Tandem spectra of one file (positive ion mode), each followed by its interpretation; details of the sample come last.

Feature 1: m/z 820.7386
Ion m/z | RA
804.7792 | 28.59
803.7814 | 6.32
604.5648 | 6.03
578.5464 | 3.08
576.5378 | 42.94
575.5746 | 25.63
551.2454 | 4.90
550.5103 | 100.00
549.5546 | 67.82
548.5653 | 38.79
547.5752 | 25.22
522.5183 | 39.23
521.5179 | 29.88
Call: Best ion formula, uncertain: C51H98NO6+. A better scan would help confirm this. Retention 4151 s.

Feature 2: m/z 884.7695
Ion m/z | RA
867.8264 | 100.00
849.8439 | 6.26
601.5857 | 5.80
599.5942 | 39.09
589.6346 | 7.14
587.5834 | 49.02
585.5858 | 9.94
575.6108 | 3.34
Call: Best ion formula, uncertain: C56H102NO6+. Some main peaks are unassigned, so the spectrum may be mixed. Retention 4154 s.

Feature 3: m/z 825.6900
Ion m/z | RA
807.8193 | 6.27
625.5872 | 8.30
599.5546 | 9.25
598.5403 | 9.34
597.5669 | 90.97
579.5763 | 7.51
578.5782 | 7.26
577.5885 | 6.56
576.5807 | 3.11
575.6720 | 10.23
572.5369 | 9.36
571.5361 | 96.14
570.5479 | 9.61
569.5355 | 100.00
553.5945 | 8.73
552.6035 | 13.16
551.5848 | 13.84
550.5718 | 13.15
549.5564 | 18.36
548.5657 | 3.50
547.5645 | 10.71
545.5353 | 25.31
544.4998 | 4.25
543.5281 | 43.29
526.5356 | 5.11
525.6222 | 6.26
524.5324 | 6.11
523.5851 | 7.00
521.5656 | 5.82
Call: Best ion formula, uncertain: C51H94NaO6+. A better scan would help confirm this. Retention 4160 s.

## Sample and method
Organism: Mus musculus
Instrument: LTQ Orbitrap Velos
Material: lung
Method: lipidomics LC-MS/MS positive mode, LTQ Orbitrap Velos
Time: 4 days
Title: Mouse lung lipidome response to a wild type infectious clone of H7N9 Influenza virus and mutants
Tags: omics, lipidomics, H7N9
